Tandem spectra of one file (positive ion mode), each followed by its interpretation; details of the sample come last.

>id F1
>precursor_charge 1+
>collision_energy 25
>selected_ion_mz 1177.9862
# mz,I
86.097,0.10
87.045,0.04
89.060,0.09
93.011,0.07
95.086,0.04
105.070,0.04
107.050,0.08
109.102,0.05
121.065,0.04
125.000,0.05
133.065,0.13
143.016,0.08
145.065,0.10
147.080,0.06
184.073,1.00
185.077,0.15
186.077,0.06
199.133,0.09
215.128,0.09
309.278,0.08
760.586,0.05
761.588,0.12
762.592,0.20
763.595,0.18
Low-mass fragments fit 109.102 C8H13+, 107.050 C7H7O+, 89.060 C4H9O2+, 86.097 C5H12N+. Formula: undetermined. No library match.

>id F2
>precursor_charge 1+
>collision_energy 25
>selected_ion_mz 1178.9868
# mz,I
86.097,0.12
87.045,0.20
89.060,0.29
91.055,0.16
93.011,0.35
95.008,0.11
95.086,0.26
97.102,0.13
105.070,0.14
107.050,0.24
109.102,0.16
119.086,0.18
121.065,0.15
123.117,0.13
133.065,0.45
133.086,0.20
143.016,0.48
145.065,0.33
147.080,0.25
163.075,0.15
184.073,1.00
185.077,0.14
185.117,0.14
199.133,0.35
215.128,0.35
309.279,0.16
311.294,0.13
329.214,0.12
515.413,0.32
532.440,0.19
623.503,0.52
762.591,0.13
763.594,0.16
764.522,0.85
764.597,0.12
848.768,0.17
Low-mass fragments fit 109.102 C8H13+, 107.050 C7H7O+, 105.070 C8H9+, 97.102 C7H13+, 95.086 C7H11+, 91.055 C7H7+, 89.060 C4H9O2+, 87.045 C4H7O2+, 86.097 C5H12N+. Formula: undetermined. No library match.

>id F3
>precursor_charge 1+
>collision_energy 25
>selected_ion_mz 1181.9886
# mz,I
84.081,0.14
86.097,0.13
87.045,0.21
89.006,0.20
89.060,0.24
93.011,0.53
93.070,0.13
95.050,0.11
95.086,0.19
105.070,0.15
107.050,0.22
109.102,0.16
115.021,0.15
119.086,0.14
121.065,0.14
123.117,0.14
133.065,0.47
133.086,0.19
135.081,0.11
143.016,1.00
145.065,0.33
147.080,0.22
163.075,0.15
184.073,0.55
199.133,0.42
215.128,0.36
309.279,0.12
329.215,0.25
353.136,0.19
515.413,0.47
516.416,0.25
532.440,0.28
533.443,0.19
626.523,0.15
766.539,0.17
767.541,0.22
Low-mass fragments fit 109.102 C8H13+, 107.050 C7H7O+, 105.070 C8H9+, 95.086 C7H11+, 95.050 C6H7O+, 93.070 C7H9+, 89.060 C4H9O2+, 87.045 C4H7O2+, 86.097 C5H12N+, 84.081 C5H10N+. Formula: undetermined. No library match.

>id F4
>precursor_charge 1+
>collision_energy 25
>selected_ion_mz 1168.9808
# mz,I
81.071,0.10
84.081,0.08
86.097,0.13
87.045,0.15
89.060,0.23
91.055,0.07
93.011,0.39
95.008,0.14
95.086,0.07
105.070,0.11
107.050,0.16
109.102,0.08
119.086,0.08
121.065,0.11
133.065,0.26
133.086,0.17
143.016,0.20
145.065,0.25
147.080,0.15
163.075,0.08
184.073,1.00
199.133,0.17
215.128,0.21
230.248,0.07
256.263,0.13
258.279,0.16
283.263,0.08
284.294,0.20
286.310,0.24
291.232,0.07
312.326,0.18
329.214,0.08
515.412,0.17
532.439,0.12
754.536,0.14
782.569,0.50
Low-mass fragments fit 109.102 C8H13+, 107.050 C7H7O+, 105.070 C8H9+, 95.086 C7H11+, 91.055 C7H7+, 89.060 C4H9O2+, 87.045 C4H7O2+, 86.097 C5H12N+, 84.081 C5H10N+, 81.071 C6H9+. Formula: undetermined. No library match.

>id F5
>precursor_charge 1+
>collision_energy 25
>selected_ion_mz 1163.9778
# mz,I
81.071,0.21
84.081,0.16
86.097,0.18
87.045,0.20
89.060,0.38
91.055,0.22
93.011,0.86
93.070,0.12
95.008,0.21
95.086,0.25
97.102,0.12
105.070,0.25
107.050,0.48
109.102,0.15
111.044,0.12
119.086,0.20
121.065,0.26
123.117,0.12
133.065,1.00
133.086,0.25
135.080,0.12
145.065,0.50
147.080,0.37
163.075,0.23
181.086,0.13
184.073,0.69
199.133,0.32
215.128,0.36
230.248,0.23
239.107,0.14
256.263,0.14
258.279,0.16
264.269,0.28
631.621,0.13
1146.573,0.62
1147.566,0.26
Low-mass fragments fit 109.102 C8H13+, 107.050 C7H7O+, 105.070 C8H9+, 97.102 C7H13+, 95.086 C7H11+, 93.070 C7H9+, 91.055 C7H7+, 89.060 C4H9O2+, 87.045 C4H7O2+, 86.097 C5H12N+, 84.081 C5H10N+, 81.071 C6H9+. Formula: undetermined. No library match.

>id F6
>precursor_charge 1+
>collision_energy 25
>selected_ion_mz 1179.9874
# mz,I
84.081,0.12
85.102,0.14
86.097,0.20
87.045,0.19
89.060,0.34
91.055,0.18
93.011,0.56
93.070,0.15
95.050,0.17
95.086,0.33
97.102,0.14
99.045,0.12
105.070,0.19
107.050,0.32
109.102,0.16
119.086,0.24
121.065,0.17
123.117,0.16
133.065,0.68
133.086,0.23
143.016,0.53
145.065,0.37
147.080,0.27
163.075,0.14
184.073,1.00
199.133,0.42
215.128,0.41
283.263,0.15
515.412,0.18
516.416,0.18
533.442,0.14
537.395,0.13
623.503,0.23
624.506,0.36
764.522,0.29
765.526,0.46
Low-mass fragments fit 109.102 C8H13+, 107.050 C7H7O+, 105.070 C8H9+, 99.045 C5H7O2+, 97.102 C7H13+, 95.086 C7H11+, 95.050 C6H7O+, 93.070 C7H9+, 91.055 C7H7+, 89.060 C4H9O2+, 87.045 C4H7O2+, 86.097 C5H12N+, 85.102 C6H13+, 84.081 C5H10N+. Formula: undetermined. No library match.

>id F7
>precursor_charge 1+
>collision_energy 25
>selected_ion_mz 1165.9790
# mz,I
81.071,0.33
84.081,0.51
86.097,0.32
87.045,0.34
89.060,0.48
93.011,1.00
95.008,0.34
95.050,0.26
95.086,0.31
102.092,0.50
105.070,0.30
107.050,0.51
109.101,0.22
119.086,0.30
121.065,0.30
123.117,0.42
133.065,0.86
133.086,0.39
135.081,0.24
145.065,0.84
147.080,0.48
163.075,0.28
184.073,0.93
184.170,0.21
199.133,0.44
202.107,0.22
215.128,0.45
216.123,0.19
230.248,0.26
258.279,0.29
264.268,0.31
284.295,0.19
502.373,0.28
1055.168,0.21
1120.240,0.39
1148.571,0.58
Low-mass fragments fit 107.050 C7H7O+, 105.070 C8H9+, 102.092 C5H12NO+, 95.086 C7H11+, 95.050 C6H7O+, 89.060 C4H9O2+, 87.045 C4H7O2+, 86.097 C5H12N+, 84.081 C5H10N+, 81.071 C6H9+. Formula: undetermined. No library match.

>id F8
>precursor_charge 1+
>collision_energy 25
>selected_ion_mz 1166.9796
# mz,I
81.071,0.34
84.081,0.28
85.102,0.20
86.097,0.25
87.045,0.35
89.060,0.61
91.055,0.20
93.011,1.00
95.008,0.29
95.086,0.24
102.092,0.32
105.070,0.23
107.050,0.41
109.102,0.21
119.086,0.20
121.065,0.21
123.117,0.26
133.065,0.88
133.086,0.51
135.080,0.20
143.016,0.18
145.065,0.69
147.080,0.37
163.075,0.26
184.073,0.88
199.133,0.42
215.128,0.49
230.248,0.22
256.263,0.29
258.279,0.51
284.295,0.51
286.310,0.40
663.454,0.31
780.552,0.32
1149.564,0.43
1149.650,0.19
Low-mass fragments fit 109.102 C8H13+, 107.050 C7H7O+, 105.070 C8H9+, 102.092 C5H12NO+, 95.086 C7H11+, 91.055 C7H7+, 89.060 C4H9O2+, 87.045 C4H7O2+, 86.097 C5H12N+, 85.102 C6H13+, 84.081 C5H10N+, 81.071 C6H9+. Formula: undetermined. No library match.

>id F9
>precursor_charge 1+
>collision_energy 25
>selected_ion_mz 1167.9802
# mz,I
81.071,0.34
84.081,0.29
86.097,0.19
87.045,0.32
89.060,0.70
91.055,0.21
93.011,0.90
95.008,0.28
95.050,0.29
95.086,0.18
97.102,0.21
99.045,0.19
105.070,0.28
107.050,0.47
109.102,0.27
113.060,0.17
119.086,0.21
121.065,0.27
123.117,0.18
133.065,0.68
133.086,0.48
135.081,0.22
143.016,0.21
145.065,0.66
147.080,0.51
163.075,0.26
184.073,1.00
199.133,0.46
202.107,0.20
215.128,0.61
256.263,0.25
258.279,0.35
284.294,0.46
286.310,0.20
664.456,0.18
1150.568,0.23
Low-mass fragments fit 113.060 C6H9O2+, 109.102 C8H13+, 107.050 C7H7O+, 105.070 C8H9+, 99.045 C5H7O2+, 97.102 C7H13+, 95.086 C7H11+, 95.050 C6H7O+, 91.055 C7H7+, 89.060 C4H9O2+, 87.045 C4H7O2+, 86.097 C5H12N+, 84.081 C5H10N+, 81.071 C6H9+. Formula: undetermined. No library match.

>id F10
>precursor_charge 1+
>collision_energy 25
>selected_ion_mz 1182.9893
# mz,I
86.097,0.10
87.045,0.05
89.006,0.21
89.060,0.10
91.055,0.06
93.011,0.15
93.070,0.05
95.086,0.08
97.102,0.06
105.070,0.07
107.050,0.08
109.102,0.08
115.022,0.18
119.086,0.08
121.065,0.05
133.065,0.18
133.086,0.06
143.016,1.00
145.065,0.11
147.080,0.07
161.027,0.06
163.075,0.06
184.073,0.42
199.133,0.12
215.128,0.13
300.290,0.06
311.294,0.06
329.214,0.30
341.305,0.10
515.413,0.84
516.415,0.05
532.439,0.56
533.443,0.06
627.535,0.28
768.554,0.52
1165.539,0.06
Low-mass fragments fit 109.102 C8H13+, 107.050 C7H7O+, 105.070 C8H9+, 97.102 C7H13+, 95.086 C7H11+, 93.070 C7H9+, 91.055 C7H7+, 89.060 C4H9O2+, 87.045 C4H7O2+, 86.097 C5H12N+. Formula: undetermined. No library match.

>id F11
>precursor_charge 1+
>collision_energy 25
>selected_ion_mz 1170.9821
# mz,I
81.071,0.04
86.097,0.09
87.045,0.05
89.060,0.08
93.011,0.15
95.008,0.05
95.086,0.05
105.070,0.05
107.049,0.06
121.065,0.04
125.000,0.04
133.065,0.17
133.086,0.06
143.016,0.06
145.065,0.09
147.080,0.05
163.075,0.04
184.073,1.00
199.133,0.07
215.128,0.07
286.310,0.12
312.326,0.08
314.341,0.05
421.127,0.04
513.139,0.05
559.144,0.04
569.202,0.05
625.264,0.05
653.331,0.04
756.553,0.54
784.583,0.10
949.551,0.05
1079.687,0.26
Low-mass fragments fit 107.049 C7H7O+, 105.070 C8H9+, 89.060 C4H9O2+, 87.045 C4H7O2+, 86.097 C5H12N+. Formula: undetermined. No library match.

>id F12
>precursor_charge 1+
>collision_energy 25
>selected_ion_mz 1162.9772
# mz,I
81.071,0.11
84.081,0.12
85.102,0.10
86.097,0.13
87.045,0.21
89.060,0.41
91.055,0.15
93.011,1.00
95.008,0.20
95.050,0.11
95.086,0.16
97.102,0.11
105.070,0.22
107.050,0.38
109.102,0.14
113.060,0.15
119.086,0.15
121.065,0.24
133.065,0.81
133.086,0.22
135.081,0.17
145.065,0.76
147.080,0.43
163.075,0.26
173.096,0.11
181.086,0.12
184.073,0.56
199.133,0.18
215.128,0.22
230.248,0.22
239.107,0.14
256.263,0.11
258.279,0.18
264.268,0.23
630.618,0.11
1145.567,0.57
Low-mass fragments fit 113.060 C6H9O2+, 109.102 C8H13+, 107.050 C7H7O+, 105.070 C8H9+, 97.102 C7H13+, 95.086 C7H11+, 95.050 C6H7O+, 91.055 C7H7+, 89.060 C4H9O2+, 87.045 C4H7O2+, 86.097 C5H12N+, 85.102 C6H13+, 84.081 C5H10N+, 81.071 C6H9+. Formula: undetermined. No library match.

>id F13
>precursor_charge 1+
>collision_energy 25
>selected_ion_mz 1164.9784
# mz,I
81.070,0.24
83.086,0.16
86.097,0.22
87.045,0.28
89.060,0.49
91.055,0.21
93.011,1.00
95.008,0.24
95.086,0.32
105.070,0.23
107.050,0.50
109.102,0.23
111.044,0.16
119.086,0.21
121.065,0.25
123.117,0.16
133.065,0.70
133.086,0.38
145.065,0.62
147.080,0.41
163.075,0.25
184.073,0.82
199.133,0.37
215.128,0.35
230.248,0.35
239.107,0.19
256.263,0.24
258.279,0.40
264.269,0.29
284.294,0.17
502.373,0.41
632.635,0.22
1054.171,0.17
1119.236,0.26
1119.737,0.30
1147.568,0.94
Low-mass fragments fit 109.102 C8H13+, 107.050 C7H7O+, 105.070 C8H9+, 95.086 C7H11+, 91.055 C7H7+, 89.060 C4H9O2+, 87.045 C4H7O2+, 86.097 C5H12N+, 83.086 C6H11+, 81.070 C6H9+. Formula: undetermined. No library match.

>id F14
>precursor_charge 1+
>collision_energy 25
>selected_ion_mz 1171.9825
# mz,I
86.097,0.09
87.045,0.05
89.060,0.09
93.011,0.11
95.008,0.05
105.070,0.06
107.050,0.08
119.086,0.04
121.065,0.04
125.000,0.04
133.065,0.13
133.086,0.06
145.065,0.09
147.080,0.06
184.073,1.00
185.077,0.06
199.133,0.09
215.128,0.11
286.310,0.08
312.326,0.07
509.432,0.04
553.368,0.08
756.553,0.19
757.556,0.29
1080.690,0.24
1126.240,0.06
Low-mass fragments fit 107.050 C7H7O+, 105.070 C8H9+, 89.060 C4H9O2+, 87.045 C4H7O2+, 86.097 C5H12N+. Formula: undetermined. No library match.

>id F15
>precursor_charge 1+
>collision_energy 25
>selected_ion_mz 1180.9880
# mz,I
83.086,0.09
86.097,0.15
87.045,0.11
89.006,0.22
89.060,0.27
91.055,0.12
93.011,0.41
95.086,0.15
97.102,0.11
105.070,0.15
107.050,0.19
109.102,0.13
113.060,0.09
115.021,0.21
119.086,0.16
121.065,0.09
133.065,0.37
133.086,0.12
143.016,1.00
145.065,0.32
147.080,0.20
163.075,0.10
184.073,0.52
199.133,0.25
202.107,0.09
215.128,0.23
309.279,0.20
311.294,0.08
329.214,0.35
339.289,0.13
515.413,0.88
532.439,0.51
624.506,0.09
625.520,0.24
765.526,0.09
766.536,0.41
Low-mass fragments fit 113.060 C6H9O2+, 109.102 C8H13+, 107.050 C7H7O+, 105.070 C8H9+, 97.102 C7H13+, 95.086 C7H11+, 91.055 C7H7+, 89.060 C4H9O2+, 87.045 C4H7O2+, 86.097 C5H12N+, 83.086 C6H11+. Formula: undetermined. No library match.

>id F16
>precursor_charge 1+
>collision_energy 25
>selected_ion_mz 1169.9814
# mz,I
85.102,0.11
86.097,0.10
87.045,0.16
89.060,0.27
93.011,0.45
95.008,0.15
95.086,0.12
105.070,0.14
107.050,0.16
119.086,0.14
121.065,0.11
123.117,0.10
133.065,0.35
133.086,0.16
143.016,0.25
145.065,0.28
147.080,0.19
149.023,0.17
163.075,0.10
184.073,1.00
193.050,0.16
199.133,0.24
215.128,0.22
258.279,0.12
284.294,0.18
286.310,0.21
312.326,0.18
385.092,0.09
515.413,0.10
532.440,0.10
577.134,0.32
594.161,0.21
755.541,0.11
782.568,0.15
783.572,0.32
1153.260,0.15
Low-mass fragments fit 107.050 C7H7O+, 105.070 C8H9+, 95.086 C7H11+, 89.060 C4H9O2+, 87.045 C4H7O2+, 86.097 C5H12N+, 85.102 C6H13+. Formula: undetermined. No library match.

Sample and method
Species: Mus musculus
MS platform: Thermo Q Exactive Plus Orbitrap
Preparation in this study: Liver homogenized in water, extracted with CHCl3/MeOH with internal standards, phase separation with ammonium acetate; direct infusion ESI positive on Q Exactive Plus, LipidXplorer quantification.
Sample metadata: treatment: vehicle (PBS); material: liver; time: 12 weeks; chromatography: None (Direct infusion); sample source: Liver
Study: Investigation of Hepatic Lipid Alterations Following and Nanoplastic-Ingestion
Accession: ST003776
